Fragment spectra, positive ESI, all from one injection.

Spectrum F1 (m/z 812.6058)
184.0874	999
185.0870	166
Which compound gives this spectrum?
Best ion formula, uncertain: C46H85NO8P+. The selected precursor is its M+2 isotope peak. It comes off at 20.8 min.

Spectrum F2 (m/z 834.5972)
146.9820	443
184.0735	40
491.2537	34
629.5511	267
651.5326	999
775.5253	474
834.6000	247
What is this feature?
Best ion formula, uncertain: C46H86NNaO8P+. Likely class: Glycerophospholipids. It comes off at 21.4 min.
Peaks: 146.9820: C2H5NaO4P+; 775.5253: C43H77NaO8P+ (C3H9N lost); 834.6000: C46H86NNaO8P+ precursor

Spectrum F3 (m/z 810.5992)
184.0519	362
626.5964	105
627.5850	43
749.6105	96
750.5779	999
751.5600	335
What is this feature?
Probably PC 38:4, C46H84NO8P, as [M+H]+. It comes off at 21.0 min.
Peaks: 627.5850: C39H80O3P+; 750.5779: C44H81NO6P+ (C2H4O2 lost)

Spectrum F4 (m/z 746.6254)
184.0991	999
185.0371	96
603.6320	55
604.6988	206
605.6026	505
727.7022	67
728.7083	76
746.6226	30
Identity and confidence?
Best ion formula, uncertain: C42H86N2O6P+. The selected precursor is its M+1 isotope peak. It comes off at 21.3 min.

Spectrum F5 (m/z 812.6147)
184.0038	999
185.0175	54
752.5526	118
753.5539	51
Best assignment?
Likely formula C46H86NO8P ([M+H]+, ion C46H87NO8P+). This scan alone may not settle the call. It comes off at 21.2 min.

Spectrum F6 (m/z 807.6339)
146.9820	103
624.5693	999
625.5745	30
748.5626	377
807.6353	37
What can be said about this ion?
A weak lead: SM 40:2;O2, C45H89N2O6P, [M+Na]+. It comes off at 22.3 min.
Peaks: 146.9820: C2H5NaO4P+; 748.5626: C42H80NNaO6P+ (C3H9N lost); 807.6353: C45H89N2NaO6P+ precursor

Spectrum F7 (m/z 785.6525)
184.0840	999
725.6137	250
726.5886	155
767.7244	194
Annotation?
Probably SM 40:2;O2, C45H89N2O6P, as [M+H]+. It comes off at 22.0 min.
Peaks: 184.0840: C8H12N2O3+•

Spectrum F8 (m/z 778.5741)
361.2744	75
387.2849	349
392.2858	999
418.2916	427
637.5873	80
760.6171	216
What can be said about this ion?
Ion formula C45H81NO7P+; adduct and structure open. Likely class: Glycerophospholipids. This scan alone may not settle the call. It comes off at 22.0 min.
Peaks: 361.2744: C23H37O3+

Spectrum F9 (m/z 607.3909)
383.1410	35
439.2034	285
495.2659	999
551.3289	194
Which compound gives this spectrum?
Likely formula C38H55O4P ([M+H]+, ion C38H56O4P+). Likely class: Organic phosphoric acids and derivatives. It comes off at 21.3 min.
Peaks: 439.2034: C26H32O4P+; 495.2659: C30H40O4P+; 551.3289: C34H48O4P+ (C4H8 lost)
Chance of each structure for C38H55O4P [M+H]+: CC(C)(C)c1ccc(OP(=O)(Oc2ccc(C(C)(C)C)cc2C(C)(C)C)Oc2ccc(C(C)(C)C)cc2C(C)(C)C)cc1 (in silico) (0.16); (2-tert-butylphenyl) bis(2,4-ditert-butylphenyl) phosphate, CC(C)(C)c1ccc(OP(=O)(Oc2ccccc2C(C)(C)C)Oc2ccc(C(C)(C)C)cc2C(C)(C)C)c(C(C)(C)C)c1 (0.04); not listed (0.80)

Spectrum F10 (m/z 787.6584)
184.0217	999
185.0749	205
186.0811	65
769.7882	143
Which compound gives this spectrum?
Best ion formula, uncertain: C45H90N2O6P+. The selected precursor is its M+2 isotope peak. It comes off at 22.1 min.

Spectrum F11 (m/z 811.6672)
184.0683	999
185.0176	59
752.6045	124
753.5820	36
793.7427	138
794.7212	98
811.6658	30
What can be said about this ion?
Ion formula C47H92N2O6P+; adduct and structure open. This scan alone may not settle the call. It comes off at 22.2 min.

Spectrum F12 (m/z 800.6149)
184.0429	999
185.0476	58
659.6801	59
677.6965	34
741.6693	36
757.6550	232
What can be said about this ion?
Best ion formula, uncertain: C45H87NO8P+. Likely class: Glycerophospholipids. This scan alone may not settle the call. It comes off at 21.9 min.

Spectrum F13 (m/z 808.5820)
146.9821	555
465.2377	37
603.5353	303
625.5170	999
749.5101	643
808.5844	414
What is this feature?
Best ion formula, uncertain: C44H84NNaO8P+. Likely class: Glycerophospholipids. It comes off at 20.9 min.
Peaks: 146.9821: C2H5NaO4P+; 749.5101: C41H75NaO8P+ (C3H9N lost); 808.5844: C44H84NNaO8P+ precursor

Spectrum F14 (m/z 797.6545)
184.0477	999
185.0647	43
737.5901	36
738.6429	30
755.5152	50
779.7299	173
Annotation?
Best ion formula, uncertain: C46H90N2O6P+. This scan alone may not settle the call. It comes off at 21.6 min.

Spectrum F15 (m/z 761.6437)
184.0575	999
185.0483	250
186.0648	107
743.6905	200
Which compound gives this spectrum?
Best ion formula, uncertain: C43H88N2O6P+. The selected precursor is its M+2 isotope peak. It comes off at 22.1 min.

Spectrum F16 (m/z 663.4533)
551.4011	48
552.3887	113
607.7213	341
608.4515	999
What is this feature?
Ion formula C42H64O4P+; adduct and structure open. This scan alone may not settle the call. Some main peaks are unassigned, so the spectrum may be mixed. It comes off at 21.2 min.

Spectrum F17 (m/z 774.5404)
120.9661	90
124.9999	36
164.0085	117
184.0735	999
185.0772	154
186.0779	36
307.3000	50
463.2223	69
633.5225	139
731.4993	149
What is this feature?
Best ion formula, uncertain: C43H78NNaO7P+. This scan alone may not settle the call. It comes off at 22.0 min.
Peaks: 164.0085: C2H8NNaO4P+; 307.3000: C21H39O+; 463.2223: C23H37NaO6P+; 731.4993: C41H73NaO7P+ (C2H5N lost)

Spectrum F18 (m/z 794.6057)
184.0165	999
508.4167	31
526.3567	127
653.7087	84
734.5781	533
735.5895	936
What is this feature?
Probably PC O-38:5, C46H84NO7P, as [M+H]+. This scan alone may not settle the call. It comes off at 21.7 min.
Peaks: 184.0165: C7H7NO3P+; 735.5895: C44H82NO5P+•

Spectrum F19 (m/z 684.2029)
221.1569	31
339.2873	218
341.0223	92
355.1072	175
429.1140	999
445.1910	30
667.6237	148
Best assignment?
Likely siloxane background ion. This scan alone may not settle the call. It comes off at 21.9 min.

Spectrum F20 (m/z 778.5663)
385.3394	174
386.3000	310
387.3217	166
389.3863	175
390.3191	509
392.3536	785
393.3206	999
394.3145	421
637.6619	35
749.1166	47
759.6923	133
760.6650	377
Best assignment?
Best ion formula, uncertain: C45H79NO7P+. The selected precursor is its M+2 isotope peak. It comes off at 21.6 min.

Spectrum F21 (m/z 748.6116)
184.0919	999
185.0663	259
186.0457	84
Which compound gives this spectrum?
Best ion formula, uncertain: C42H85NO7P+. The selected precursor is its M+2 isotope peak. It comes off at 21.6 min.

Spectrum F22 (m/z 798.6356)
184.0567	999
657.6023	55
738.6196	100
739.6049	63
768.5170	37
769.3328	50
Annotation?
Best ion formula, uncertain: C46H89NO7P+. This scan alone may not settle the call. It comes off at 22.0 min.

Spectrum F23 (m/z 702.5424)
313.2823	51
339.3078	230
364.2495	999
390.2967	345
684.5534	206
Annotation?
Ion formula C39H77NO7P+; adduct and structure open. Likely class: Glycerophospholipids. This scan alone may not settle the call. It comes off at 21.8 min.
Peaks: 364.2495: C21H34NO4+

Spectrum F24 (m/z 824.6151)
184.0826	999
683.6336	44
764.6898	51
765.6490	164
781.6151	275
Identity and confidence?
Best ion formula, uncertain: C47H87NO8P+. This scan alone may not settle the call. It comes off at 21.7 min.

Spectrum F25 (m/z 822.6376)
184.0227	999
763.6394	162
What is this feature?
Best ion formula, uncertain: C48H89NO7P+. It comes off at 21.9 min.

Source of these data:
Organism: Homo sapiens
Instrument: LTQ Velos ETD
Clinical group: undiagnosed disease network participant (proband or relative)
Method: LC-MS/MS lipidomics positive mode
Material: blood plasma
Title: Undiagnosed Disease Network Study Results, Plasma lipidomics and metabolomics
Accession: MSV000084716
